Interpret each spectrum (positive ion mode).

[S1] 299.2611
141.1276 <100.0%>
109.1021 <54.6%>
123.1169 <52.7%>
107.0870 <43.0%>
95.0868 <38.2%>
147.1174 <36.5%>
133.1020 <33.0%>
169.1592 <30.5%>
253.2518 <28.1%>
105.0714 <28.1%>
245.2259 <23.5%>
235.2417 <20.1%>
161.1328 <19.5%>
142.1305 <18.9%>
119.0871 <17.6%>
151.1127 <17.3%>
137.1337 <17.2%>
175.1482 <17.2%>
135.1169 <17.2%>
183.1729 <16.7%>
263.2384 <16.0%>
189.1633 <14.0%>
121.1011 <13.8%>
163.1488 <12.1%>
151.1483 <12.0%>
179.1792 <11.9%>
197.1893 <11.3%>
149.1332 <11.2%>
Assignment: Low-mass fragments fit 137.1337 C10H17+, 109.1021 C8H13+. No confident formula. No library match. RT = 641 s

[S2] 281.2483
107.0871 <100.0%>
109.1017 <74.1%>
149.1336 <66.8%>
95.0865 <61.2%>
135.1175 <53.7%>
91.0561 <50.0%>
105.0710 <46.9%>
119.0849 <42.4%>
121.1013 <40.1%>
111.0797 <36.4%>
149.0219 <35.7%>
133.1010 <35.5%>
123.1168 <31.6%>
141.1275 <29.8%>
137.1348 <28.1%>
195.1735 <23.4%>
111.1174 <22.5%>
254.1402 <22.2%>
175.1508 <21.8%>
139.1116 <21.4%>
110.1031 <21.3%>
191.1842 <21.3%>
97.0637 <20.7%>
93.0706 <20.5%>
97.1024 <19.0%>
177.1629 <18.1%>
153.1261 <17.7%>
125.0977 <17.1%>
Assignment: Ion formula probably C18H33O2+. RT = 641 s.
Assigned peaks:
93.0706 = C7H9+ (loss of C11H24O2)
95.0865 = C7H11+ (loss of C11H22O2)
97.0637 = C6H9O+ (loss of C12H24O)
97.1024 = C7H13+ (loss of C11H20O2)
105.0710 = C8H9+ (loss of C10H24O2)
109.1017 = C8H13+ (loss of C10H20O2)
111.0797 = C7H11O+ (loss of C11H22O)
111.1174 = C8H15+ (loss of C10H18O2)
119.0849 = C9H11+ (loss of C9H22O2)
121.1013 = C9H13+ (loss of C9H20O2)
123.1168 = C9H15+ (loss of C9H18O2)
133.1010 = C10H13+ (loss of C8H20O2)
135.1175 = C10H15+ (loss of C8H18O2)
139.1116 = C9H15O+ (loss of C9H18O)
141.1275 = C9H17O+ (loss of C9H16O)
149.1336 = C11H17+ (loss of C7H16O2)
177.1629 = C13H21+ (loss of C5H12O2)
195.1735 = C13H23O+ (loss of C5H10O)

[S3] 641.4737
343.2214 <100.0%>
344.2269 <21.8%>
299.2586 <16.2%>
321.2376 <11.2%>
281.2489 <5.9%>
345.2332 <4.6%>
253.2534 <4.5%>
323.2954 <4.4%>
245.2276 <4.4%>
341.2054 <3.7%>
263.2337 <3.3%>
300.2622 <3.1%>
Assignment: Tentative formulas, best first: C35H65N2O8+ (90% of fragment height). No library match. RT = 644 s

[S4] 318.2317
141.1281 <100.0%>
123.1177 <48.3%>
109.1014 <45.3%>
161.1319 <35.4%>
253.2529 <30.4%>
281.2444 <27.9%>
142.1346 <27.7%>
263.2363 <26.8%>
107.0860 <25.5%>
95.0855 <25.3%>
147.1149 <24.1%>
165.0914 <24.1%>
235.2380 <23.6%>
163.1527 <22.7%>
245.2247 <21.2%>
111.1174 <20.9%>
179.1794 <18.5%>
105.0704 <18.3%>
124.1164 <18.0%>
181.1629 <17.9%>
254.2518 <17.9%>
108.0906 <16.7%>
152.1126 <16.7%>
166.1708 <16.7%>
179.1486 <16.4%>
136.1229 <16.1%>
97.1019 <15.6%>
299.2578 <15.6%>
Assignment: Low-mass fragments fit 141.1281 C9H17O+, 123.1177 C9H15+, 111.1174 C8H15+, 109.1014 C8H13+, 107.0860 C8H11+, 105.0704 C8H9+, 97.1019 C7H13+, 95.0855 C7H11+. No confident formula. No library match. RT = 649 s

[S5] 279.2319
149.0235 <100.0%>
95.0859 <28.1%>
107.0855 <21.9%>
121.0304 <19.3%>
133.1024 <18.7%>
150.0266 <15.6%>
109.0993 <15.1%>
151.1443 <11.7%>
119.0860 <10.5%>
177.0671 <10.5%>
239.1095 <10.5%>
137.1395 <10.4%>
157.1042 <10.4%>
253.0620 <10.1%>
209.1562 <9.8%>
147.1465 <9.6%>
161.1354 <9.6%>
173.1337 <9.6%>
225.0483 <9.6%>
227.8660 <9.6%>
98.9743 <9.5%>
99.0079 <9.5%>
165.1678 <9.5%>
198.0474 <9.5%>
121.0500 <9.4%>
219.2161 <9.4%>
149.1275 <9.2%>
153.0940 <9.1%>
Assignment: Ion formula probably C18H31O2+. Some main peaks are unassigned, so the spectrum may be mixed. RT = 671 s

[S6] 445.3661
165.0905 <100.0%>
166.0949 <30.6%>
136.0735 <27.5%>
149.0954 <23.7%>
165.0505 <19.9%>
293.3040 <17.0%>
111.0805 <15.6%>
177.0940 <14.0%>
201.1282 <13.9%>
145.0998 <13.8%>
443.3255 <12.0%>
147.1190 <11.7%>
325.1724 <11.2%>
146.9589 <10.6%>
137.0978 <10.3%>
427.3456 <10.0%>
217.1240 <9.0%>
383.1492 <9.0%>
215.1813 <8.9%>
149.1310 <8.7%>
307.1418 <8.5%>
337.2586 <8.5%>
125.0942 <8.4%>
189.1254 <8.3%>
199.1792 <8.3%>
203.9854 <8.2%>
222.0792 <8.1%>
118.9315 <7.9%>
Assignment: Ion formula probably C29H49O3+. RT = 684 s

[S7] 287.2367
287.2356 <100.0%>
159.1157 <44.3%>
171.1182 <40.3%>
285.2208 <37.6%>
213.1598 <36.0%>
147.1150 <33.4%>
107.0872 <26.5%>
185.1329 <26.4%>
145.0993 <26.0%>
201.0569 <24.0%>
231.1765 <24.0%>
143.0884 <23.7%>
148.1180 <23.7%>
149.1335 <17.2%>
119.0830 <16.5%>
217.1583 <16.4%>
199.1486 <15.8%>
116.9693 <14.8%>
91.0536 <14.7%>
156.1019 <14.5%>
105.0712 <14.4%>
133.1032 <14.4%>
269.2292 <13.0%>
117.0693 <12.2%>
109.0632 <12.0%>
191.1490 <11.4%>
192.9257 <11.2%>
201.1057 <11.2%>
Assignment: Ion formula C20H31O+; adduct and structure open. RT = 690 s

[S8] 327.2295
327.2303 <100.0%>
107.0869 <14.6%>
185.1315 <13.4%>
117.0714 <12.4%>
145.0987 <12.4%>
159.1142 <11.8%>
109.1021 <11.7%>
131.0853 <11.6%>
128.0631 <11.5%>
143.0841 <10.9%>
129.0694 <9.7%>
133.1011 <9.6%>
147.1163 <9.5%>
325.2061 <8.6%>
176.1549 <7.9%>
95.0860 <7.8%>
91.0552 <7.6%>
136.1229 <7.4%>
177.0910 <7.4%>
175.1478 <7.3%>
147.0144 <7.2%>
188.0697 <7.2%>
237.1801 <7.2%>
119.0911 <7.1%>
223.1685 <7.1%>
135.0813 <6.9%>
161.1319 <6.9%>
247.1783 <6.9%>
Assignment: Ion formula probably C20H32NaO2+. RT = 697 s.
Assigned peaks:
91.0552 = C7H7+
95.0860 = C7H11+
109.1021 = C8H13+
128.0631 = C10H8+•
129.0694 = C10H9+ (loss of C10H23NaO2)
131.0853 = C10H11+ (loss of C10H21NaO2)
133.1011 = C10H13+ (loss of C10H19NaO2)
135.0813 = C9H11O+ (loss of C11H21NaO)
147.1163 = C11H15+ (loss of C9H17NaO2)
161.1319 = C12H17+ (loss of C8H15NaO2)
175.1478 = C13H19+ (loss of C7H13NaO2)
177.0910 = C11H13O2+ (loss of C9H19Na)
327.2303 = C20H32NaO2+ (precursor)
Structure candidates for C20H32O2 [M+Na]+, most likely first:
Methandriol, CC12CCC(O)CC1=CCC1C2CCC2(C)C1CCC2(C)O 0.25
3beta-Methoxyandrost-5-en-16beta-ol, COC1CCC2(C)C(=CCC3C4CC(O)CC4(C)CCC32)C1 0.03
not listed 0.72

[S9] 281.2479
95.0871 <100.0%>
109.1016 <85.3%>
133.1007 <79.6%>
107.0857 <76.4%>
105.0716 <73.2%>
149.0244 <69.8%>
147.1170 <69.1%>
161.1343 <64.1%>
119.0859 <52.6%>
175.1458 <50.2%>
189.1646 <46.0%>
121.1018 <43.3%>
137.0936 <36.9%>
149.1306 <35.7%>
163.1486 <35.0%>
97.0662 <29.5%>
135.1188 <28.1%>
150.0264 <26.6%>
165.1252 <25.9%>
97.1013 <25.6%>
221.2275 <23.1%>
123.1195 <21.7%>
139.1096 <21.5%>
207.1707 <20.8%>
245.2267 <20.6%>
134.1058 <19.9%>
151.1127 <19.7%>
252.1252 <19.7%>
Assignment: Ion formula C18H33O2+; adduct and structure open. This scan alone may not settle the call. Some main peaks are unassigned, so the spectrum may be mixed. RT = 712 s

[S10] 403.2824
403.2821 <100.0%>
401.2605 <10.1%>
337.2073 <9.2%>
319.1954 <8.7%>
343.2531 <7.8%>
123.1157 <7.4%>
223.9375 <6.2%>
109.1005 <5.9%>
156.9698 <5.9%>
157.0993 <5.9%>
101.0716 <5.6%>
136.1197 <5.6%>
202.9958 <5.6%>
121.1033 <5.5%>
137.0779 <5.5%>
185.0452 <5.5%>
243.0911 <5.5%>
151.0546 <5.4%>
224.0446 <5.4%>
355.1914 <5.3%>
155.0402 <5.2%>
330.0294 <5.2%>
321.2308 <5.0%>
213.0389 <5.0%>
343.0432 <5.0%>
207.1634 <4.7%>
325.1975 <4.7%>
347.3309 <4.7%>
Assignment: Ion formula probably C25H39O4+. This scan alone may not settle the call. RT = 714 s

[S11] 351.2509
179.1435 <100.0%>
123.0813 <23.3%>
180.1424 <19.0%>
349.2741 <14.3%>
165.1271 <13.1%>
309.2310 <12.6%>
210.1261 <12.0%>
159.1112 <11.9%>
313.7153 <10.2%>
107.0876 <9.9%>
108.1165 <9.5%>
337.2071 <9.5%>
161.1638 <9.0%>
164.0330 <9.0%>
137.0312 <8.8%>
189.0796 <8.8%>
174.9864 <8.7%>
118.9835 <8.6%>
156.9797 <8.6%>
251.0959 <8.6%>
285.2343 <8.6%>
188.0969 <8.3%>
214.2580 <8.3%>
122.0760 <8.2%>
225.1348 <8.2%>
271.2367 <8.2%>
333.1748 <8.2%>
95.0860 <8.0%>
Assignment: Ion formula probably C21H35O4+. RT = 716 s.
Assigned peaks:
95.0860 = C7H11+
123.0813 = C8H11O+
165.1271 = C11H17O+ (loss of C10H18O3)
179.1435 = C12H19O+ (loss of C9H16O3)
210.1261 = C12H18O3+•

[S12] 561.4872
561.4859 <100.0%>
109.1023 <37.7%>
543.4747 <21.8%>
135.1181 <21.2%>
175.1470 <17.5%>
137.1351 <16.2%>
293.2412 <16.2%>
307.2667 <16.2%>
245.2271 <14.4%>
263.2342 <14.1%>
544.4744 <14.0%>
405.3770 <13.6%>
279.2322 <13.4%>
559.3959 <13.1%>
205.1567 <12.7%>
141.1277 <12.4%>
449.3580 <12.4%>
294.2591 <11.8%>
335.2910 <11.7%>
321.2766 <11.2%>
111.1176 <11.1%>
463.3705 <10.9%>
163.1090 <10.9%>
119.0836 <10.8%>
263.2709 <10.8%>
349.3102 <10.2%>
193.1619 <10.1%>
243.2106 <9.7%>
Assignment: Ion formula probably C36H65O4+. RT = 721 s

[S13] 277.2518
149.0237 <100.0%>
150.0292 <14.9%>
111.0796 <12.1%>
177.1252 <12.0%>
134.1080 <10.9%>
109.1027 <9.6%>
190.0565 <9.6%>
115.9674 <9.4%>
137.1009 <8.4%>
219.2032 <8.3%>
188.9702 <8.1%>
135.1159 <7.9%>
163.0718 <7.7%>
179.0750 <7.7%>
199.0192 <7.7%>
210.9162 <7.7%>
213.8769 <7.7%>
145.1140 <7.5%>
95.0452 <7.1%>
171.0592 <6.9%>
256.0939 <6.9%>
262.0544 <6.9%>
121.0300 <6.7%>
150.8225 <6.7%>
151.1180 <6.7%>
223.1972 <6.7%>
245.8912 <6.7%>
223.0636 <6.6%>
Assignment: Ion formula probably C19H33O+. Some main peaks are unassigned, so the spectrum may be mixed. RT = 726 s

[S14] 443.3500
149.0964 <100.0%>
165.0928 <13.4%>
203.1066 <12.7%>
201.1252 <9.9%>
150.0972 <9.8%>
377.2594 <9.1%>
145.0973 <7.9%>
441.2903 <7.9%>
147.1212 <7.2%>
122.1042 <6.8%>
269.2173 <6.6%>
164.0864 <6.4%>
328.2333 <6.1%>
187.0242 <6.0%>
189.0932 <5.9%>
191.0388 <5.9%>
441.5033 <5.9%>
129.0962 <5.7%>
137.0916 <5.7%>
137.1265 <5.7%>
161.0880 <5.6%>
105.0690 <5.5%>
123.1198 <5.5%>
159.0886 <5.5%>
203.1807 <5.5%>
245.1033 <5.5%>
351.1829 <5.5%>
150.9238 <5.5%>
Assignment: Ion formula probably C29H47O3+. RT = 728 s.
Assigned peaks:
105.0690 = C8H9+
149.0964 = C10H13O+
203.1066 = C13H15O2+
203.1807 = C15H23+
Structure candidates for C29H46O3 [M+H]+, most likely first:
7-Oxocholesteryl acetate, CC(=O)OC1CCC2(C)C(=CC(=O)C3C2CCC2(C)C(C(C)CCCC(C)C)CCC32)C1 0.46
CC(C)=CCCC(C)=CCCC(C)=CCCC(C)(O)CCc1c(C)c(O)c(C)c(C)c1O 0.04
not listed 0.50

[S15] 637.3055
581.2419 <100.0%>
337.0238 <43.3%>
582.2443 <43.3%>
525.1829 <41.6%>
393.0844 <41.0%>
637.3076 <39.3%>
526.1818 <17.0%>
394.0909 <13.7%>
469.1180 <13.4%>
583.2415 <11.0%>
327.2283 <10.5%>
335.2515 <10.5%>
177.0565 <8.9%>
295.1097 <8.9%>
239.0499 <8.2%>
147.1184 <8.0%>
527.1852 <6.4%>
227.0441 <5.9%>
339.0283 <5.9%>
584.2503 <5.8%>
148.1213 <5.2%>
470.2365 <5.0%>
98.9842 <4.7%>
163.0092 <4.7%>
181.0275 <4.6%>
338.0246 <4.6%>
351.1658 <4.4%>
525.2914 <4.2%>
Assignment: Ion formula probably C33H51O8P2+. RT = 737 s.
Assigned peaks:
98.9842 = H4O4P+
327.2283 = C15H36O5P+
393.0844 = C15H23O8P2+
469.1180 = C21H27O8P2+ (loss of C12H24)
525.1829 = C25H35O8P2+ (loss of C8H16)
525.2914 = C28H47O5P2+ (loss of C5H4O3)
581.2419 = C29H43O8P2+ (loss of C4H8)
637.3076 = C33H51O8P2+ (precursor)
Structure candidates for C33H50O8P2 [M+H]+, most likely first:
CC(C)(C)c1ccc(OP2(=O)OCC3(CO2)COP(=O)(Oc2ccc(C(C)(C)C)cc2C(C)(C)C)OC3)c(C(C)(C)C)c1 0.47
not listed 0.53

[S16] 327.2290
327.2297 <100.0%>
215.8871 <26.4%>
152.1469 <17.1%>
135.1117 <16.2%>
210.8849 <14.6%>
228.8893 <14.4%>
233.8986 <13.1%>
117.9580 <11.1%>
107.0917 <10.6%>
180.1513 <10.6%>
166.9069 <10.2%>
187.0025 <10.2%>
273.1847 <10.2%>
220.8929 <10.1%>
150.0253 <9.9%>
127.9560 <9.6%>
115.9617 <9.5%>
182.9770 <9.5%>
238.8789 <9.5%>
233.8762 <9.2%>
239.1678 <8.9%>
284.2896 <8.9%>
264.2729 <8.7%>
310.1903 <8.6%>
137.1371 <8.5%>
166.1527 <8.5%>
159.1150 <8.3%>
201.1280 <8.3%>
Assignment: Ion formula probably C20H32NaO2+. This scan alone may not settle the call. Some main peaks are unassigned, so the spectrum may be mixed. RT = 750 s

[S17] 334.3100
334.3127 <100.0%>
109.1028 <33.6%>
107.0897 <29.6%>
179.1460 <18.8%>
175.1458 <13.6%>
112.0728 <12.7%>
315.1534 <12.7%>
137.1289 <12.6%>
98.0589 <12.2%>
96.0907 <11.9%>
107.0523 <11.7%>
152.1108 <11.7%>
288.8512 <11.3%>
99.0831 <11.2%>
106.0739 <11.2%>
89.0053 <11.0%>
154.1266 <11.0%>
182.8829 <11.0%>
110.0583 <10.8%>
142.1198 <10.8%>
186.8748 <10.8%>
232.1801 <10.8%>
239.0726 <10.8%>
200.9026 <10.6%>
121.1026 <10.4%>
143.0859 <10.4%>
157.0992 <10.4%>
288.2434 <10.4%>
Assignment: Ion formula probably C22H40NO+. Some main peaks are unassigned, so the spectrum may be mixed. RT = 759 s

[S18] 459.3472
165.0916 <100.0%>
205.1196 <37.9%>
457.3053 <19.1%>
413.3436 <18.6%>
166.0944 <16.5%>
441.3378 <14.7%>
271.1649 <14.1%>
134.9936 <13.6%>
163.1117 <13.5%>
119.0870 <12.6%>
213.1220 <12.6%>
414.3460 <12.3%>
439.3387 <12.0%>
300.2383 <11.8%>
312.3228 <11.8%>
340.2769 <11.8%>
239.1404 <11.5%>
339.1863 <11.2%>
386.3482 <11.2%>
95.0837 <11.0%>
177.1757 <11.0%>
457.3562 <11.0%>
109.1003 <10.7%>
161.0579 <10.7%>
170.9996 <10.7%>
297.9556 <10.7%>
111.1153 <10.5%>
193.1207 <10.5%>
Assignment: Ion formula probably C29H47O4+. Some main peaks are unassigned, so the spectrum may be mixed. RT = 766 s

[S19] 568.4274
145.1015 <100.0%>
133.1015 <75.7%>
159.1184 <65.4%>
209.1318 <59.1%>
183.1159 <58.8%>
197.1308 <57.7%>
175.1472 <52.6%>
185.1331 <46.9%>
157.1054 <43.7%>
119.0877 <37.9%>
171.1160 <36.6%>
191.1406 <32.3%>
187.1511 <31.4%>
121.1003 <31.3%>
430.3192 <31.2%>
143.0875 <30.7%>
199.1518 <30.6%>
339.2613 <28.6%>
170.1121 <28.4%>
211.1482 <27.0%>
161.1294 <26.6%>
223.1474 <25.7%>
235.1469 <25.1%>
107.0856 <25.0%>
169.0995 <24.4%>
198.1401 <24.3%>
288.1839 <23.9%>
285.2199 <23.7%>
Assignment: Low-mass fragments fit 145.1015 C11H13+, 133.1015 C10H13+, 107.0856 C8H11+. No confident formula. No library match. RT = 808 s

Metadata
Species: Homo sapiens
Acquired on: maXis
Study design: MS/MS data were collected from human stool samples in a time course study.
Method: maXis instrument, MS/MS
Material: stool
Title: Human Stool Study from Human Stool
Keywords: Human, Time Course, Stool
MassIVE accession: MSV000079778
